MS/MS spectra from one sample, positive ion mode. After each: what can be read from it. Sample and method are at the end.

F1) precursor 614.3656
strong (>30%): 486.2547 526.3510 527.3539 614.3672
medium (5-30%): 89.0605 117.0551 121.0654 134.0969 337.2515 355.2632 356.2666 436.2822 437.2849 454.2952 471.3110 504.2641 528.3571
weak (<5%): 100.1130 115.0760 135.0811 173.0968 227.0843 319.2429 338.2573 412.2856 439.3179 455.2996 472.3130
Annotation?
Low-mass fragments fit 134.0969 C9H12N+, 121.0654 C8H9O+, 117.0551 C5H9O3+, 89.0605 C4H9O2+. It comes off at 755 s.

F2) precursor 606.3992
strong (>30%): 76.0403 [C2H6NO2+] 135.0809 [C9H11O+] 146.1179 [C7H16NO2+] 173.0964 [C12H13O+] 319.2416 337.2530 [C24H33O+] 339.2682 [C24H35O+] 414.3006 [C26H40NO3+ loss of C8H16O5]
medium (5-30%): 81.0708 [C6H9+] 89.0604 100.1130 [C6H14N+] 115.0758 [C6H11O2+] 117.0552 [C5H9O3+] 135.1171 [C10H15+] 145.0502 [C6H9O4+] 147.1179 [C11H15+] 158.0813 [C7H12NO3+] 159.1171 [C12H15+] 191.1071 [C12H15O2+] 209.1155 209.1349 211.1483 [C16H19+] 213.1645 [C16H21+] 215.1796 [C16H23+] 227.1437 [C16H19O+] 227.1797 [C17H23+] 229.1595 [C16H21O+] 279.1234 [C15H19O5+] 320.2462 321.2570 335.2365 338.2562 353.2486 [C24H33O2+] 355.2634 [C24H35O2+] 415.3035 482.3635 [C31H48NO3+ loss of C3H8O5]
Which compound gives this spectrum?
Tentative composition C34H56NO8+. Confidence 0.82. It comes off at 755 s.

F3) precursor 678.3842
strong (>30%): 115.0758 [C6H11O2+] 135.0809 [C9H11O+] 143.0707 145.0499 [C6H9O4+] 173.0964 [C12H13O+] 209.1174 [C12H17O3+] 279.1228 [C15H19O5+] 319.2423 [C24H31+] 337.2528 [C24H33O+] 402.1889 [C19H30O9+•] 412.2845 [C26H38NO3+]
medium (5-30%): 73.0659 [C4H9O+] 89.0606 [C4H9O2+] 100.1129 [C6H14N+] 101.0605 [C5H9O2+] 134.0968 [C9H12N+] 158.0812 [C7H12NO3+] 161.0961 [C11H13O+] 174.0996 191.1072 [C12H15O2+] 209.1339 [C16H17+] 213.1640 [C16H21+] 218.1021 [C9H16NO5+] 227.0833 227.1430 [C16H19O+] 261.1125 [C15H17O4+] 263.1644 [C16H23O3+] 280.1267 320.2456 338.2553 339.2663 355.2622 403.1914 413.2878 563.2721 [C29H41NO10+•] 579.2734
Annotation?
Tentative composition C36H56NO11+. Confidence 0.82. It comes off at 755 s.

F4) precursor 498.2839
strong (>30%): 88.0402 [C3H6NO2+] 313.2739 [C19H37O3+ loss of C3H8NO6P] 355.2633 [C17H40O5P+ loss of C5H5NO4] 357.2786
medium (5-30%): 59.0503 [C3H7O+] 71.0867 [C5H11+] 81.0708 [C6H9+] 85.1020 [C6H13+] 87.0449 [C4H7O2+] 95.0863 [C7H11+] 100.1129 [C6H14N+] 105.0706 [C8H9+] 106.0505 [C3H8NO3+] 123.1171 [C9H15+] 143.0709 155.0105 [C3H8O5P+] 173.0211 [C3H10O6P+] 239.2373 [C16H31O+] 247.1702 [C16H23O2+] 314.2775 326.2686 339.2686 356.2661 358.2820
weak (<5%): 57.0710 [C4H9+] 60.0455 [C2H6NO+] 83.0864 [C6H11+] 98.9849 [H4O4P+] 101.0603 109.1016 [C8H13+] 115.0757 [C6H11O2+] 135.1174 [C10H15+] 173.0965 221.1534 [C14H21O2+] 337.2544 408.4184
What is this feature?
Tentatively the lipid LPS 16:0 (C22H44NO9P, [M+H]+). Confidence 0.52. It comes off at 756 s.

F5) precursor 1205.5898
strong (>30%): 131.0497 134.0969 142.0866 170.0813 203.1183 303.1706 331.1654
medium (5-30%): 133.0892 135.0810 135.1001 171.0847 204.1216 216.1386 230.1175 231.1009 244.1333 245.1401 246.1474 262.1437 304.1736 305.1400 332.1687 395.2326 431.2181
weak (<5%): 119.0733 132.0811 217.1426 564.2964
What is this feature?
Low-mass fragments fit 142.0866 C7H12NO2+, 135.0810 C9H11O+, 134.0969 C9H12N+. It comes off at 757 s.

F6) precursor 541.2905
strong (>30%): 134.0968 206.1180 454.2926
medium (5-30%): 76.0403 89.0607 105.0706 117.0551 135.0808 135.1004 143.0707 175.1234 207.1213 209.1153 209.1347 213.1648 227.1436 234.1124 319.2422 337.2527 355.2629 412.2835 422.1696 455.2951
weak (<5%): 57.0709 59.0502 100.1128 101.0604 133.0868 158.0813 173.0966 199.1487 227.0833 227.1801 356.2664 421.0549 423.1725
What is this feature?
Low-mass fragments fit 135.0808 C9H11O+, 134.0968 C9H12N+, 117.0551 C5H9O3+, 105.0706 C8H9+, 89.0607 C4H9O2+, 76.0403 C2H6NO2+. It comes off at 758 s.

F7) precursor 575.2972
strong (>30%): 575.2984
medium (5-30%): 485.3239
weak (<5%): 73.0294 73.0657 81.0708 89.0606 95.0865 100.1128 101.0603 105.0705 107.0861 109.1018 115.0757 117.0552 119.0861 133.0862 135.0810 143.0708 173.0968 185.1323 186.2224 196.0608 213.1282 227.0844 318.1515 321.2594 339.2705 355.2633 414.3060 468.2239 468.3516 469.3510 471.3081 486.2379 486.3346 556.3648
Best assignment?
Low-mass fragments fit 135.0810 C9H11O+, 133.0862 C6H13O3+, 119.0861 C9H11+, 117.0552 C5H9O3+, 115.0757 C6H11O2+, 109.1018 C8H13+, 107.0861 C8H11+, 105.0705 C8H9+, 101.0603 C5H9O2+, 100.1128 C6H14N+, 95.0865 C7H11+, 89.0606 C4H9O2+, 81.0708 C6H9+, 73.0657 C4H9O+. It comes off at 758 s.

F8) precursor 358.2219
strong (>30%): 81.0708 [C6H9+] 95.0863 [C7H11+] 107.0862 [C8H11+] 109.1017 [C8H13+] 121.1018 [C9H13+] 135.1172 [C10H15+] 163.1482 [C12H19+ loss of C6H13NO6] 215.1798 [C16H23+ loss of C2H9NO6] 247.1694 [C16H23O2+ loss of C2H9NO4]
medium (5-30%): 67.0553 [C5H7+] 69.0708 [C5H9+] 82.0741 83.0864 [C6H11+] 93.0707 [C7H9+] 97.1021 [C7H13+] 101.0605 [C5H9O2+] 105.0705 [C8H9+] 115.0758 [C6H11O2+] 119.0860 [C9H11+] 123.1176 [C9H15+] 133.1017 [C10H13+] 147.1170 [C11H15+] 149.1329 [C11H17+] 161.1326 [C12H17+ loss of C6H15NO6] 175.1484 [C13H19+ loss of C5H13NO6] 181.1225 [C11H17O2+ loss of C7H15NO4] 189.1644 [C14H21+ loss of C4H11NO6] 195.1385 [C12H19O2+ loss of C6H13NO4] 201.1648 [C15H21+ loss of C3H11NO6] 221.1537 [C14H21O2+ loss of C4H11NO4] 235.1688 243.2110 261.1844 275.2009 321.2581 356.2646
What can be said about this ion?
C18H32NO6+; most likely C18H28O6 as [M+NH4]+. No structure assigned. Confidence 0.76. It comes off at 759 s.

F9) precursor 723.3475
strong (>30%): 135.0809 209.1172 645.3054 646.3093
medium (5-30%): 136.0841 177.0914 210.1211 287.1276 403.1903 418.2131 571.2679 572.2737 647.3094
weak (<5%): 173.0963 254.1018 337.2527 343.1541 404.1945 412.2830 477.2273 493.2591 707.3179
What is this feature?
Precursor loses C6H6 to 645.3054. Low-mass fragments fit 135.0809 C9H11O+. Ranked ion formulas (unconfirmed): C39H51N2O11+, score 0.16. It comes off at 760 s.

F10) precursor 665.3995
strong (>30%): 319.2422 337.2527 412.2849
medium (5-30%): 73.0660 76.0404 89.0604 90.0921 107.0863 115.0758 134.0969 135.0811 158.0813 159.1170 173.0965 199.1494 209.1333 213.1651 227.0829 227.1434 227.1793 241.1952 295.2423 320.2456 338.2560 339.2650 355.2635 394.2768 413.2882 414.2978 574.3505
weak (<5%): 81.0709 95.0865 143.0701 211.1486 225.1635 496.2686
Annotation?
Low-mass fragments fit 159.1170 C12H15+, 135.0811 C9H11O+, 134.0969 C9H12N+, 115.0758 C6H11O2+, 107.0863 C8H11+, 90.0921 C4H12NO+, 89.0604 C4H9O2+. Ranked ion formulas (unconfirmed): C35H57N2O10+, score 0.17. It comes off at 761 s.

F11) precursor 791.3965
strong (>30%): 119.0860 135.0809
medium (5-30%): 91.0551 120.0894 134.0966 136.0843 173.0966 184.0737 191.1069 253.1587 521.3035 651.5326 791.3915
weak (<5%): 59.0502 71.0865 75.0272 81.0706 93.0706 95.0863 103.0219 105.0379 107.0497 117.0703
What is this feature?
Low-mass fragments fit 135.0809 C9H11O+, 134.0966 C9H12N+, 119.0860 C9H11+, 91.0551 C7H7+. It comes off at 762 s.

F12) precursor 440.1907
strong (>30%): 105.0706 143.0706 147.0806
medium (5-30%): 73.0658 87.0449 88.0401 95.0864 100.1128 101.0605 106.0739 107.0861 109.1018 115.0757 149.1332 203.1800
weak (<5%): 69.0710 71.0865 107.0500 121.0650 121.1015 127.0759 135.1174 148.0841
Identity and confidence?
Ranked ion formulas (unconfirmed): C21H30NO9+, score 0.74. If C21H30NO9+: assigned ions: 203.1800 C15H23+, 149.1332 C11H17+, 147.0806 C10H11O+, 121.1015 C9H13+, 115.0757 C6H11O2+, 109.1018 C8H13+, 107.0861 C8H11+, 105.0706 C8H9+, 101.0605 C5H9O2+, 95.0864 C7H11+, 87.0449 C4H7O2+, 73.0658 C4H9O+, 69.0710 C5H9+. It comes off at 763 s.

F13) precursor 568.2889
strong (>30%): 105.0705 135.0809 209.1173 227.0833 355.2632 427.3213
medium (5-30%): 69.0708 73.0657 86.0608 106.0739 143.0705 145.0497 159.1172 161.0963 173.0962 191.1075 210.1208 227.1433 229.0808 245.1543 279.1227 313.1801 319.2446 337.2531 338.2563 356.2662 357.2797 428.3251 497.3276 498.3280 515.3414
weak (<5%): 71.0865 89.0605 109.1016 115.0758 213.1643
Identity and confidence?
Low-mass fragments fit 159.1172 C12H15+, 135.0809 C9H11O+, 105.0705 C8H9+, 86.0608 C4H8NO+, 73.0657 C4H9O+, 69.0708 C5H9+. It comes off at 764 s.

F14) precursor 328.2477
strong (>30%): 81.0708 [C6H9+] 95.0863 [C7H11+] 98.9849 107.0497 [C7H7O+] 107.0862 [C8H11+] 109.1017 [C8H13+] 121.1015 [C9H13+] 123.1173 [C9H15+] 268.2999
medium (5-30%): 67.0553 [C5H7+] 69.0709 [C5H9+] 71.0501 [C4H7O+] 71.0868 72.0819 83.0864 [C6H11+] 85.0657 [C5H9O+] 89.0605 93.0705 [C7H9+] 96.0898 97.1020 [C7H13+] 101.0603 [C5H9O2+] 105.0705 [C8H9+] 108.0532 110.1050 111.1173 [C8H15+] 135.1172 [C10H15+ loss of C8H19NO4] 137.1327 [C10H17+ loss of C8H17NO4] 147.1171 [C11H15+ loss of C7H19NO4] 149.1327 [C11H17+ loss of C7H17NO4] 161.1324 [C12H17+ loss of C6H17NO4] 163.1483 [C12H19+ loss of C6H15NO4] 165.0912 [C10H13O2+ loss of C8H21NO2] 205.1955 [C15H25+ loss of C3H9NO4] 269.3035 310.3109 311.0559
Identity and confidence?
C18H34NO4+; most likely C18H30O4 as [M+NH4]+. No structure assigned. Confidence 0.87. It comes off at 764 s.

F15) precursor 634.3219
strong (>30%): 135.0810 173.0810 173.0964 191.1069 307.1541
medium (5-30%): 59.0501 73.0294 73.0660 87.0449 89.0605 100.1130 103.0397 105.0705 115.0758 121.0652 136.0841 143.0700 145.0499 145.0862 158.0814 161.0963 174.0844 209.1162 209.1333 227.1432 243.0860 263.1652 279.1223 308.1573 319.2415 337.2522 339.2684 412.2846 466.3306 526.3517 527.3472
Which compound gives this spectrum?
Low-mass fragments fit 145.0862 C7H13O3+, 135.0810 C9H11O+, 121.0652 C8H9O+, 115.0758 C6H11O2+, 105.0705 C8H9+, 103.0397 C4H7O3+, 100.1130 C6H14N+, 89.0605 C4H9O2+, 87.0449 C4H7O2+. It comes off at 766 s.

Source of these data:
Organism or sample type: Fusarium fujikuroi
Instrument: Q Exactive
Material: culture extract
Treatment: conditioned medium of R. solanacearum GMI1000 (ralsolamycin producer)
Medium: high-nitrogen ICI medium (60 mM NH4NO3)
Dataset: Fusarium
